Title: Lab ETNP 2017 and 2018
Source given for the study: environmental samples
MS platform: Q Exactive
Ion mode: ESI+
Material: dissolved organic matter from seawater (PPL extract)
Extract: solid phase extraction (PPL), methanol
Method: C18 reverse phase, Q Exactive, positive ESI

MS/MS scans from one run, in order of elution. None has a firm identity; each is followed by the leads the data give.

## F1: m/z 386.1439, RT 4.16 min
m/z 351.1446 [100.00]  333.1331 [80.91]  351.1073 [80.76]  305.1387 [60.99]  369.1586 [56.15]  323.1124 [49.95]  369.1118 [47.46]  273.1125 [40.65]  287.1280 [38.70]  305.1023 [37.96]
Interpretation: Composition C17H24NO9+; not identified further. Confidence 0.98.
Fragment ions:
- 351.1073 = C17H19O8+
- 323.1124 = C16H19O7+
- 305.1023 = C16H17O6+
- 273.1125 = C16H17O4+

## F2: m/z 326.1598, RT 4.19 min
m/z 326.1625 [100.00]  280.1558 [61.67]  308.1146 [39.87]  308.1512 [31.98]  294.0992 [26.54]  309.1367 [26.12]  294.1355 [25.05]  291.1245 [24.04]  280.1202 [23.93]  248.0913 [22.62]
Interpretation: No confident match or formula.

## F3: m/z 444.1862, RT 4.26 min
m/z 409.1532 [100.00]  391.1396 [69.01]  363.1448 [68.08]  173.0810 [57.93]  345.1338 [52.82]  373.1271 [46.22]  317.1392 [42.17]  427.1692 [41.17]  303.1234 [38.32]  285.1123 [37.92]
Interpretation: Ion C20H30NO10+, likely [M+NH4]+ of C20H26O10; structure open. Confidence 0.94.
Fragment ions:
- 391.1396 = C20H23O8+
- 373.1271 = C20H21O7+
- 363.1448 = C19H23O7+
- 345.1338 = C19H21O6+
- 317.1392 = C18H21O5+
- 303.1234 = C17H19O5+
- 285.1123 = C17H17O4+
- 173.0810 = C8H13O4+

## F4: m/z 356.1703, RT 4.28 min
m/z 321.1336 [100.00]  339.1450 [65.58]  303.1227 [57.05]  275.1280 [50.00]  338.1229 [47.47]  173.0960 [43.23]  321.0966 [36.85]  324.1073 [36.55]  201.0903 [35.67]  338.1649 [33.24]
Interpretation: Ion formula probably C17H26NO7+. This ion alone may not settle the call. Confidence 0.79.
Fragment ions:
- 339.1450 = C17H23O7+
- 321.1336 = C17H21O6+
- 303.1227 = C17H19O5+
- 275.1280 = C16H19O4+
- 173.0960 = C12H13O+

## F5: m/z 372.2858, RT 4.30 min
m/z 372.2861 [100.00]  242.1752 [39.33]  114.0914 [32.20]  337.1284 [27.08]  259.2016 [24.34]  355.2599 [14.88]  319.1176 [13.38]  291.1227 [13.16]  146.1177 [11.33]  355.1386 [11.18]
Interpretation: Ion C19H38N3O4+, likely [M+H]+ of C19H37N3O4; structure open.

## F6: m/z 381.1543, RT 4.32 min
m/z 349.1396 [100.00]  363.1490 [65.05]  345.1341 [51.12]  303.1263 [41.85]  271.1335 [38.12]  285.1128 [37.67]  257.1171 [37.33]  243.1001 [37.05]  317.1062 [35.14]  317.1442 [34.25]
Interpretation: Composition C19H25O8+; not identified further. This scan alone may not settle the call.

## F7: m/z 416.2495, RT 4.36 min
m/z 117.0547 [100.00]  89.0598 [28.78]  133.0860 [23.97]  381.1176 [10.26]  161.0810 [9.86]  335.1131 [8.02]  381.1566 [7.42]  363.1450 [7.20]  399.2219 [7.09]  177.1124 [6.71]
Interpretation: Tentatively COC(=O)COCCOCCOCCOCCOCCOCCOCCO or a related isomer (C17H34O10, [M+NH4]+). Class: Carboxylic acids and derivatives. Confidence 0.52.
Fragment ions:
- 399.2219 = C17H35O10+
- 177.1124 = C8H17O4+
- 161.0810 = C7H13O4+
- 133.0860 = C6H13O3+
- 117.0547 = C5H9O3+
- 89.0598 = C4H9O2+
Candidates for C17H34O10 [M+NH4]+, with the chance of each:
- COC(=O)COCCOCCOCCOCCOCCOCCOCCO: 38%
- other: 62%

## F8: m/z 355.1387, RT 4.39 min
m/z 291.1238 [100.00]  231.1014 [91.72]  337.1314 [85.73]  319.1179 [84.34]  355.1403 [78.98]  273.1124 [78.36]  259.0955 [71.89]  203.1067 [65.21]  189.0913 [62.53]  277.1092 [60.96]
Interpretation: Ion C17H23O8+, likely [M+H]+ of C17H22O8; structure open. Confidence 0.91.
Fragment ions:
- 355.1403 = C17H23O8+ (precursor)
- 319.1179 = C17H19O6+
- 273.1124 = C16H17O4+
- 231.1014 = C14H15O3+
- 203.1067 = C13H15O2+
- 189.0913 = C12H13O2+

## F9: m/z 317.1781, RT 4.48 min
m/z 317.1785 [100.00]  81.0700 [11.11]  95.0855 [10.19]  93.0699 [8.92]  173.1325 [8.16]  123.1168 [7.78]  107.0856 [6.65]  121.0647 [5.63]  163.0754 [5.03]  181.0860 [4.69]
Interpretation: Tentative formulas, best first: C16H29O4S+ (100% of fragment height). Top candidate: [M+H]+ of C16H28O4S. Under C16H29O4S+: fragment formulas: 181.0860 C10H13O3+, 173.1325 C13H17+, 163.0754 C10H11O2+, 123.1168 C9H15+, 121.0647 C8H9O+, 107.0856 C8H11+, 95.0855 C7H11+, 93.0699 C7H9+, 81.0700 C6H9+.

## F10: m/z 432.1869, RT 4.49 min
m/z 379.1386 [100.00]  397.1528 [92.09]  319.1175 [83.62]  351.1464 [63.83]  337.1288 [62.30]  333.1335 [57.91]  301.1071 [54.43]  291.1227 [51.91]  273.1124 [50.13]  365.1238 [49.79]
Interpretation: Ion C19H30NO10+, likely [M+NH4]+ of C19H26O10; structure open. Confidence 0.90.
Fragment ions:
- 379.1386 = C19H23O8+
- 365.1238 = C18H21O8+
- 337.1288 = C17H21O7+
- 333.1335 = C18H21O6+
- 319.1175 = C17H19O6+
- 301.1071 = C17H17O5+
- 291.1227 = C16H19O5+
- 273.1124 = C16H17O4+

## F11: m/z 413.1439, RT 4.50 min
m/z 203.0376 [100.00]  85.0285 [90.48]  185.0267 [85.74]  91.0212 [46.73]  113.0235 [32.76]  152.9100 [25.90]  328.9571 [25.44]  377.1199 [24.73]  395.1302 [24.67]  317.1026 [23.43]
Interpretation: Ion C19H25O10+, likely [M+H]+ of C19H24O10; structure open.

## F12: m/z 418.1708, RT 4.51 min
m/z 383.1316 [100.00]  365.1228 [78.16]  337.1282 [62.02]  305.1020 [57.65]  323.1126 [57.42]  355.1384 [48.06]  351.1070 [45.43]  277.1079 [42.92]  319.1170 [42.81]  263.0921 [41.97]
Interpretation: Ion C18H28NO10+, likely [M+NH4]+ of C18H24O10; structure open. Confidence 0.93.
Fragment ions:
- 365.1228 = C18H21O8+
- 355.1384 = C17H23O8+
- 351.1070 = C17H19O8+
- 337.1282 = C17H21O7+
- 323.1126 = C16H19O7+
- 319.1170 = C17H19O6+
- 305.1020 = C16H17O6+
- 277.1079 = C15H17O5+

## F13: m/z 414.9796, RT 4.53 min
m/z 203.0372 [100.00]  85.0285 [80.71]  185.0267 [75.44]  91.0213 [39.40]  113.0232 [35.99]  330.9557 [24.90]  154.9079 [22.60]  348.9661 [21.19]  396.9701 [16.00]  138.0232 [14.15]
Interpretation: Mass differences fit H2O to 396.9701. Small ions: 113.0232 C5H5O3+, 85.0285 C4H5O2+.

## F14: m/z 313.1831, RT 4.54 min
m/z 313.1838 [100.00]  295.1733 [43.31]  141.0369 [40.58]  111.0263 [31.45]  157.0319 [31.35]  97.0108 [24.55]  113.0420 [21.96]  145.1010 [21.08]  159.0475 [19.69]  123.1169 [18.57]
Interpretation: Ion formula probably C17H29O3S+. This scan alone may not settle the call. Confidence 0.83.
Fragment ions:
- 313.1838 = C17H29O3S+ (precursor)
- 295.1733 = C17H27O2S+
- 159.0475 = C7H11O2S+
- 157.0319 = C7H9O2S+
- 145.1010 = C11H13+
- 141.0369 = C7H9OS+
- 123.1169 = C9H15+
- 113.0420 = C6H9S+
- 111.0263 = C6H7S+
- 97.0108 = C5H5S+

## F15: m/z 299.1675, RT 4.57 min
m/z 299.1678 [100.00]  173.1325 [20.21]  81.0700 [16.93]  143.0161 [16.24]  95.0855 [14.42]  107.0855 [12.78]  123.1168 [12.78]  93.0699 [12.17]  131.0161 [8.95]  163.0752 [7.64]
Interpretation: Ion formula probably C16H27O3S+. Confidence 0.75.
Fragment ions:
- 299.1678 = C16H27O3S+ (precursor)
- 173.1325 = C13H17+
- 163.0752 = C10H11O2+
- 143.0161 = C6H7O2S+
- 131.0161 = C5H7O2S+
- 123.1168 = C9H15+
- 107.0855 = C8H11+
- 95.0855 = C7H11+
- 93.0699 = C7H9+
- 81.0700 = C6H9+

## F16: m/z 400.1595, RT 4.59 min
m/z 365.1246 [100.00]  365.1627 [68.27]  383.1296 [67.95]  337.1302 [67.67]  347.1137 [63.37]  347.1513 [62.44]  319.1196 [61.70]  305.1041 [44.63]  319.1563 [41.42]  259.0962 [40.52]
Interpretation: Composition C18H26NO9+; not identified further. This scan alone may not settle the call.

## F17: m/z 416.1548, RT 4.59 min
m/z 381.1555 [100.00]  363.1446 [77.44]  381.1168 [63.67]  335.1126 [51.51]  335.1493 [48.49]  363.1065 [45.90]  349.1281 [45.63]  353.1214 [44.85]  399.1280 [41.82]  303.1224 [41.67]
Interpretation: Ion C18H26NO10+, likely [M+NH4]+ of C18H22O10; structure open. Confidence 0.94.
Fragment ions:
- 399.1280 = C18H23O10+
- 381.1168 = C18H21O9+
- 363.1065 = C18H19O8+
- 335.1126 = C17H19O7+
- 303.1224 = C17H19O5+

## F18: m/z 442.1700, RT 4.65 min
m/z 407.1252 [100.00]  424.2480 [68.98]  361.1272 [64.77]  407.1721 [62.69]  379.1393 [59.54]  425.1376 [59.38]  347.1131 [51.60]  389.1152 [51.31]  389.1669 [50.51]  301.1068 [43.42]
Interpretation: Composition C20H28NO10+; not identified further. Confidence 0.99.
Fragment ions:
- 389.1669 = C17H27NO9+•
- 379.1393 = C19H23O8+
- 361.1272 = C19H21O7+
- 347.1131 = C18H19O7+
- 301.1068 = C17H17O5+

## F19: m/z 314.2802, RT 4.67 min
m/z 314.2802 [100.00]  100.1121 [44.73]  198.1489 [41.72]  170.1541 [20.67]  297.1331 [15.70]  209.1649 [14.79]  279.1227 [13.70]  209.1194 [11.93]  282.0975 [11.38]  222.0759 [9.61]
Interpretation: Ion C17H36N3O2+, likely [M+H]+ of C17H35N3O2; structure open.

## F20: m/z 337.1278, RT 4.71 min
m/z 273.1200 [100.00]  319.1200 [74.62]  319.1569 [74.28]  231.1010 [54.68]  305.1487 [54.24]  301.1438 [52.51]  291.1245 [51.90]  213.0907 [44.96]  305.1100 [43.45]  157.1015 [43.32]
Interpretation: Composition C17H21O7+; not identified further. Confidence 0.99.
Fragment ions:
- 231.1010 = C14H15O3+
- 213.0907 = C14H13O2+
- 157.1015 = C12H13+

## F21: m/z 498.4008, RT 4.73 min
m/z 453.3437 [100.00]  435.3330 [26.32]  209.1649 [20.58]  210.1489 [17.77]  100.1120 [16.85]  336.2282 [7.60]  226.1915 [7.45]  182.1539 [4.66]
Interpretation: Mass differences fit C2H7N to 453.3437. Small ions: 100.1120 C6H14N+.

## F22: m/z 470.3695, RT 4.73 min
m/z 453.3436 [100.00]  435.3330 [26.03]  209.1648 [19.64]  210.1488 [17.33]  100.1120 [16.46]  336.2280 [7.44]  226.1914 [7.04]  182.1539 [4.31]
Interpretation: [M+NH4]+ of C24H44N4O4; best candidate, uncertain: O=C1CCCCC(=O)NCCCCCCNC(=O)CCCCC(=O)NCCCCCCN1. Class: Lactams. Confidence 0.68.
Fragment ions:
- 453.3436 = C24H45N4O4+
- 435.3330 = C24H43N4O3+
- 226.1914 = C12H24N3O+
- 210.1488 = C12H20NO2+
- 209.1648 = C12H21N2O+
- 182.1539 = C11H20NO+
- 100.1120 = C6H14N+
Candidates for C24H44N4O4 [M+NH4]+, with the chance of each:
- O=C1CCCCC(=O)NCCCCCCNC(=O)CCCCC(=O)NCCCCCCN1: 68%
- other: 32%

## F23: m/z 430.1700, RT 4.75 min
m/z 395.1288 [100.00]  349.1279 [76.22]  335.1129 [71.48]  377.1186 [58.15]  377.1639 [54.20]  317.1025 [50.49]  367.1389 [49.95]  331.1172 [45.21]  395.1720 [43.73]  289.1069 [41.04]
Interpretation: Ion C19H28NO10+, likely [M+NH4]+ of C19H24O10; structure open. Confidence 0.96.
Fragment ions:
- 367.1389 = C18H23O8+
- 349.1279 = C18H21O7+
- 335.1129 = C17H19O7+
- 331.1172 = C18H19O6+
- 317.1025 = C17H17O6+
- 289.1069 = C16H17O5+

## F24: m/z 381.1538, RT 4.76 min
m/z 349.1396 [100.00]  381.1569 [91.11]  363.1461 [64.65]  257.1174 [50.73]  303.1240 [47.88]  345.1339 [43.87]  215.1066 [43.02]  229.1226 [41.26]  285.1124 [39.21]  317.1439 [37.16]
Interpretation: Mass differences fit 2 H2O to 345.1339.

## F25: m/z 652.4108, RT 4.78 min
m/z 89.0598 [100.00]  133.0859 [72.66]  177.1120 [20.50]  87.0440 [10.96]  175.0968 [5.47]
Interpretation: Likely HO-PEG14-OH, OCCOCCOCCOCCOCCOCCOCCOCCOCCOCCOCCOCCOCCOCCO (C28H58O15, [M+NH4]+). Class: Organooxygen compounds. Confidence 0.85.
Fragment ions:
- 177.1120 = C8H17O4+ (*CCOCCOCCOCCO)
- 175.0968 = C8H15O4+
- 133.0859 = C6H13O3+ (*CCOCCOCCO)
- 89.0598 = C4H9O2+ (*CCOCCO)
- 87.0440 = C4H7O2+
Candidates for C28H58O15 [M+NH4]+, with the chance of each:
- HO-PEG14-OH, OCCOCCOCCOCCOCCOCCOCCOCCOCCOCCOCCOCCOCCOCCO: 85%
- other: 15%

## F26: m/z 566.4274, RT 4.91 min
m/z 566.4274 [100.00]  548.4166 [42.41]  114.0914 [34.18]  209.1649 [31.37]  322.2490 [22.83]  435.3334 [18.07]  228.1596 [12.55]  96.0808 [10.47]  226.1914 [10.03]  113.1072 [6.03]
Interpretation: [M+H]+ of C30H55N5O5; best candidate, uncertain: O=C1CCCCCNC(=O)CCCCCNC(=O)CCCCCNC(=O)CCCCCNC(=O)CCCCCN1. Confidence 0.58.
Fragment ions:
- 566.4274 = C30H56N5O5+ (precursor)
- 548.4166 = C30H54N5O4+
- 435.3334 = C24H43N4O3+
- 322.2490 = C18H32N3O2+
- 228.1596 = C12H22NO3+
- 226.1914 = C12H24N3O+
- 209.1649 = C12H21N2O+
- 114.0914 = C6H12NO+
- 113.1072 = C6H13N2+
- 96.0808 = C6H10N+
Candidates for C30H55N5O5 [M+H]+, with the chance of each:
- O=C1CCCCCNC(=O)CCCCCNC(=O)CCCCCNC(=O)CCCCCNC(=O)CCCCCN1: 58%
- other: 42%

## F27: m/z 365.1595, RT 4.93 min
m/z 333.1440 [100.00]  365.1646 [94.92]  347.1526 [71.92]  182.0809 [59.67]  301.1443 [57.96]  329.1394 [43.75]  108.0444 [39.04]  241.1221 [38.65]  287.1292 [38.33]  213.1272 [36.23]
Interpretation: Mass differences fit 2 H2O to 329.1394, CH2O2 + H2O to 301.1443. Small ions: 108.0444 C6H6NO+.

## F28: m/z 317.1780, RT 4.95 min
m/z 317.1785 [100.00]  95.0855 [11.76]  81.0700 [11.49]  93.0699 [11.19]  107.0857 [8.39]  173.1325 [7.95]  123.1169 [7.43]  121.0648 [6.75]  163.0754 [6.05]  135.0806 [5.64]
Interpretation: Tentative formulas, best first: C16H29O4S+ (100% of fragment height). Top candidate: [M+H]+ of C16H28O4S. Under C16H29O4S+: fragment formulas: 173.1325 C13H17+, 163.0754 C10H11O2+, 135.0806 C9H11O+, 123.1169 C9H15+, 121.0648 C8H9O+, 107.0857 C8H11+, 95.0855 C7H11+, 93.0699 C7H9+, 81.0700 C6H9+.

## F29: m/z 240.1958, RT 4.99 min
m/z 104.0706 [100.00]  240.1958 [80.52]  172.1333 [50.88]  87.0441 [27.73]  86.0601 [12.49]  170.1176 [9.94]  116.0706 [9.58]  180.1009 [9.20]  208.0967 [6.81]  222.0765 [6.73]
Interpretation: Ion C14H26NO2+, likely [M+H]+ of C14H25NO2; structure open. Confidence 0.90.
Fragment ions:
- 240.1958 = C14H26NO2+ (precursor)
- 172.1333 = C9H18NO2+
- 170.1176 = C9H16NO2+
- 116.0706 = C5H10NO2+
- 104.0706 = C4H10NO2+
- 87.0441 = C4H7O2+
- 86.0601 = C4H8NO+
Candidates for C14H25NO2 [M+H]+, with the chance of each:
- CC(C)=CCN(CC=C(C)C)CCCC(=O)O (in silico): 11%
- other: 89%

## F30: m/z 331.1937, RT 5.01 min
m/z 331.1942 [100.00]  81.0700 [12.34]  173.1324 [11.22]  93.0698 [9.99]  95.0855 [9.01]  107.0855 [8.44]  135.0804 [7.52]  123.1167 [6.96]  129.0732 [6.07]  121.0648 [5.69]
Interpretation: Tentative formulas, best first: C17H31O4S+ (100% of fragment height). Top candidate: [M+H]+ of C17H30O4S. Under C17H31O4S+: assigned ions: 173.1324 C13H17+, 135.0804 C9H11O+, 129.0732 C7H13S+, 123.1167 C9H15+, 121.0648 C8H9O+, 107.0855 C8H11+, 95.0855 C7H11+, 93.0698 C7H9+, 81.0700 C6H9+.

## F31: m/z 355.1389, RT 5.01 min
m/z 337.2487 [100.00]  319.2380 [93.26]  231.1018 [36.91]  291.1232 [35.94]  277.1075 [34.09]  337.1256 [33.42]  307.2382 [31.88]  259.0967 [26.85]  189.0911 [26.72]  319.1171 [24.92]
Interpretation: Ion C17H23O8+, likely [M+H]+ of C17H22O8; structure open. Confidence 0.91.
Fragment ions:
- 319.1171 = C17H19O6+
- 291.1232 = C16H19O5+
- 277.1075 = C15H17O5+
- 259.0967 = C15H15O4+
- 231.1018 = C14H15O3+
- 189.0911 = C12H13O2+

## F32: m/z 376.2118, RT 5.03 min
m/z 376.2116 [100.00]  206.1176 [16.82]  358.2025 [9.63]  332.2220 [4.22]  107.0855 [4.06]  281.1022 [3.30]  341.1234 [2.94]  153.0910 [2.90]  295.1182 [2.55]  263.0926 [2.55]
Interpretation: Ion C21H30NO5+, likely [M+H]+ of C21H29NO5; structure open. Confidence 0.74.
Fragment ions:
- 376.2116 = C21H30NO5+ (precursor)
- 358.2025 = C21H28NO4+
- 332.2220 = C20H30NO3+
- 206.1176 = C12H16NO2+
- 153.0910 = C9H13O2+
- 107.0855 = C8H11+

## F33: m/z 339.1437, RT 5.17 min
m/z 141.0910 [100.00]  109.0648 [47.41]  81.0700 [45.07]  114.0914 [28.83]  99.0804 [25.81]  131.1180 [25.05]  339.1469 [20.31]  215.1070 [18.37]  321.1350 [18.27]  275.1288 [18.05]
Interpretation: Ion C17H23O7+, likely [M+H]+ of C17H22O7; structure open. Confidence 0.87.
Fragment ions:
- 339.1469 = C17H23O7+ (precursor)
- 275.1288 = C16H19O4+
- 215.1070 = C14H15O2+
- 141.0910 = C8H13O2+
- 109.0648 = C7H9O+
- 99.0804 = C6H11O+
- 81.0700 = C6H9+

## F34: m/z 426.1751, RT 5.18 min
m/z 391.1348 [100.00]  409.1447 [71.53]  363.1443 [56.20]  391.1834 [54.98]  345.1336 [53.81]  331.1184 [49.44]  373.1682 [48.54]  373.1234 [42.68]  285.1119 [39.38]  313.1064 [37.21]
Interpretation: Composition C20H28NO9+; not identified further. Confidence 1.00.
Fragment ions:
- 363.1443 = C19H23O7+
- 345.1336 = C19H21O6+
- 331.1184 = C18H19O6+
- 313.1064 = C18H17O5+
- 285.1119 = C17H17O4+
